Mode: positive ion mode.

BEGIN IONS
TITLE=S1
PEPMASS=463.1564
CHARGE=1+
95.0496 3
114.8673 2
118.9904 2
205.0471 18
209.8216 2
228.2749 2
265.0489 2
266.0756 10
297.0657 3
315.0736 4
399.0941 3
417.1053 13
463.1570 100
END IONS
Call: The ion is C21H28NaO10+. This scan alone may not settle the call. Retention time: 3.1 min.

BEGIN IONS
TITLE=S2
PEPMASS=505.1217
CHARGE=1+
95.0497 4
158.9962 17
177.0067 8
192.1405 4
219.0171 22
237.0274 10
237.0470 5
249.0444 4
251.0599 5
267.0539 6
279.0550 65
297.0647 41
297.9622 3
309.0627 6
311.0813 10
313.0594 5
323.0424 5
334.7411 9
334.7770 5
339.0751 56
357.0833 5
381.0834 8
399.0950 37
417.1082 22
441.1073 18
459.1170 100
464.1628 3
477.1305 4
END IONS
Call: Losses from the precursor: CH2O2 to 459.1170, CH2O2 + H2O to 441.1073. Ranked ion formulas (unconfirmed): C18H25N4O11S+, score 0.16. Retention time: 3.1 min.

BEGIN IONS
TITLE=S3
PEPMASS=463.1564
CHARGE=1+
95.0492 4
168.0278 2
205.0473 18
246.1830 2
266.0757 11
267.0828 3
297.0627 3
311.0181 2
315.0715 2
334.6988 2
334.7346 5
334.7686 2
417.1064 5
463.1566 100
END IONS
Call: [M+Na]+ of C21H28O10; best candidate, uncertain: COc1cc(C(O)C(CO)Oc2c(OC)cc(C(O)C(O)CO)cc2OC)ccc1O. This scan alone may not settle the call. Retention time: 3.1 min.
Chance of each structure for C21H28O10 [M+Na]+: COc1cc(C(O)C(CO)Oc2c(OC)cc(C(O)C(O)CO)cc2OC)ccc1O 55% | something else 45%
Annotated peaks: 463.1566 C21H28NaO10+ precursor | 315.0715 C13H15O9+ | 266.0757 C11H15NaO6+• | 205.0473 C9H10NaO4+ | 95.0492 C6H7O+

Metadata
Sample origin: Viburnum dentatum
Instrument: Orbitrap Fusion
Run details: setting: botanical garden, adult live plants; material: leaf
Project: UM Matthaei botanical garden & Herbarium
